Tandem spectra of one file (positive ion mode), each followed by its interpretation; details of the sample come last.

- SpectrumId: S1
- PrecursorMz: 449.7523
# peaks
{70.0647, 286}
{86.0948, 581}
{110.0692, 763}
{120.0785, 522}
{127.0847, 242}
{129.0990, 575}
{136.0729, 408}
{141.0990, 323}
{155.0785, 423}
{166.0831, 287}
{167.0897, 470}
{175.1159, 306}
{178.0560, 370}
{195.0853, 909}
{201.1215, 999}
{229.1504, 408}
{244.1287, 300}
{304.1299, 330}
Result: Small ions: 86.0948 C5H12N+, 70.0647 C4H8N+. It comes off at 3.1 min.

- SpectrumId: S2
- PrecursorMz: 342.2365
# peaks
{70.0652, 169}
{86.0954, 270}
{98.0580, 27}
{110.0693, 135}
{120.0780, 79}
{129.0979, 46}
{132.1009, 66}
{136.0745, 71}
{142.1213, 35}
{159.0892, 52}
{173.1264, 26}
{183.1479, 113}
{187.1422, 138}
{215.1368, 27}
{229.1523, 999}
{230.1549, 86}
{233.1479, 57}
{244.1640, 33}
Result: [M+H]+ of C17H31N3O4; a weak lead is Leu-Pro-Ile, CCC(C)C(NC(=O)C1CCCN1C(=O)C(N)CC(C)C)C(=O)O or something close to it. It comes off at 3.1 min.
Peaks:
233.1479 = C10H21N2O4+
229.1523 = C11H21N2O3+
187.1422 = C9H19N2O2+
183.1479 = C10H19N2O+
159.0892 = C10H11N2+
132.1009 = C6H14NO2+
110.0693 = C5H8N3+
86.0954 = C5H12N+
70.0652 = C4H8N+

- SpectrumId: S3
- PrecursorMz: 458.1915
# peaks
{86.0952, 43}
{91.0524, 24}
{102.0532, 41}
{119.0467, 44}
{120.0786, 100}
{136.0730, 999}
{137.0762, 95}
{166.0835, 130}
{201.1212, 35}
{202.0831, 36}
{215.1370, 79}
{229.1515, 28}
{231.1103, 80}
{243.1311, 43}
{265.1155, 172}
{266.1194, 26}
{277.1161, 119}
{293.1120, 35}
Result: [M+H]+ of C23H27N3O7; a weak lead is Tyr-Glu-Phe, NC(Cc1ccc(O)cc1)C(=O)NC(CCC(=O)O)C(=O)NC(Cc1ccccc1)C(=O)O or something close to it. It comes off at 3.1 min.
Peaks:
277.1161 = C14H17N2O4+
265.1155 = C13H17N2O4+
243.1311 = C11H19N2O4+
231.1103 = C13H15N2O2+
215.1370 = C10H19N2O3+
166.0835 = C9H12NO2+
102.0532 = C4H8NO2+
86.0952 = C5H12N+
Structure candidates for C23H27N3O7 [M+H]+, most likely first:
Tyr-Glu-Phe, NC(Cc1ccc(O)cc1)C(=O)NC(CCC(=O)O)C(=O)NC(Cc1ccccc1)C(=O)O: 63%
Tyr-Phe-Glu, NC(Cc1ccc(O)cc1)C(=O)NC(Cc1ccccc1)C(=O)NC(CCC(=O)O)C(=O)O: 4%
not listed: 33%

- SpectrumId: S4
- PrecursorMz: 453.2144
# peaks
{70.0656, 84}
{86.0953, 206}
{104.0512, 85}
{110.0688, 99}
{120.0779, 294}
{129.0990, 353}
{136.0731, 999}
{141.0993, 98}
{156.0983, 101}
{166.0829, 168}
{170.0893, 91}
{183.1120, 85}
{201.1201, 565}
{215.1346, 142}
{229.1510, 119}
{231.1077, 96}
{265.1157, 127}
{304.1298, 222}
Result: Small ions: 86.0953 C5H12N+, 70.0656 C4H8N+. It comes off at 3.1 min.

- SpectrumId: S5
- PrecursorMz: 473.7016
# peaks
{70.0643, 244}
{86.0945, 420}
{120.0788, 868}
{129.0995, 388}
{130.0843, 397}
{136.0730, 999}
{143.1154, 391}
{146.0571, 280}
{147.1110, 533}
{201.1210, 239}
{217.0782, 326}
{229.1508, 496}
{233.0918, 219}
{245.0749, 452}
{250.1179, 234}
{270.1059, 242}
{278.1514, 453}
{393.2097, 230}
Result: Small ions: 86.0945 C5H12N+, 70.0643 C4H8N+. It comes off at 3.2 min.

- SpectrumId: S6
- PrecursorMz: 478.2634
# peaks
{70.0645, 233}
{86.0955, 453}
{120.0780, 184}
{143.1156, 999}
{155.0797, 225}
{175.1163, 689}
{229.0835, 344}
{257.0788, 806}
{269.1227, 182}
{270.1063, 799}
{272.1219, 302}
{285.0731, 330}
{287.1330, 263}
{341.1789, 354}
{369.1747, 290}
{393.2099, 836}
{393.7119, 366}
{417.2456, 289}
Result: C23H36N5O6+; most likely C23H35N5O6 as [M+H]+. No structure assigned. A better scan would help confirm this. It comes off at 3.2 min.
Peaks:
417.2456 = C22H33N4O4+ (CH3NO2 lost)
393.2099 = C19H29N4O5+ (C4H7NO lost)
341.1789 = C15H25N4O5+
287.1330 = C11H19N4O5+
272.1219 = C11H18N3O5+
270.1063 = C11H16N3O5+
269.1227 = C11H17N4O4+
229.0835 = C14H13O3+
175.1163 = C6H15N4O2+
155.0797 = C7H11N2O2+
143.1156 = C7H15N2O+
86.0955 = C5H12N+
70.0645 = C4H8N+
Structure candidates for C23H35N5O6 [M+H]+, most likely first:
CC(C)CC(NC(=O)C(CCC(N)=O)NC(=O)C(C)NC(=O)C(N)Cc1ccccc1)C(=O)O (in silico): 10%
not listed: 90%

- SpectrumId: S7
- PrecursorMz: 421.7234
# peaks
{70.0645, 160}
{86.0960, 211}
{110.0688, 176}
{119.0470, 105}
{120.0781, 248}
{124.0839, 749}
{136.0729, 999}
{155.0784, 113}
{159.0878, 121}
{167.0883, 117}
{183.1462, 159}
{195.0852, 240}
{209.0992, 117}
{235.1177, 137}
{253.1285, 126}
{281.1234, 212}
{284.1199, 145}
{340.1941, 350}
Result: Small ions: 86.0960 C5H12N+, 70.0645 C4H8N+. It comes off at 3.2 min.

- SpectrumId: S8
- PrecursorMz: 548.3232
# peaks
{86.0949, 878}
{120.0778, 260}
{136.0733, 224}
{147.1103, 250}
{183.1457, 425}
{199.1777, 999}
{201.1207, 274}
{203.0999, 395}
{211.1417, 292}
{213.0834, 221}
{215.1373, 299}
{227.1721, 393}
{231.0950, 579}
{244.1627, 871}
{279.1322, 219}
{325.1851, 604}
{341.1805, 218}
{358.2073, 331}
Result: Small ions: 147.1103 C6H15N2O2+, 86.0949 C5H12N+. It comes off at 3.2 min.

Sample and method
Organism or sample type: Mus musculus
Instrument: impact
Study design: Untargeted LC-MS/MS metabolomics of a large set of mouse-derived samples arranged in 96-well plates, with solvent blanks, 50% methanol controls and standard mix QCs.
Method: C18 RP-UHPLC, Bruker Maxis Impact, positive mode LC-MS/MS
Tags: GNPS, Metabolomics, mus musculus
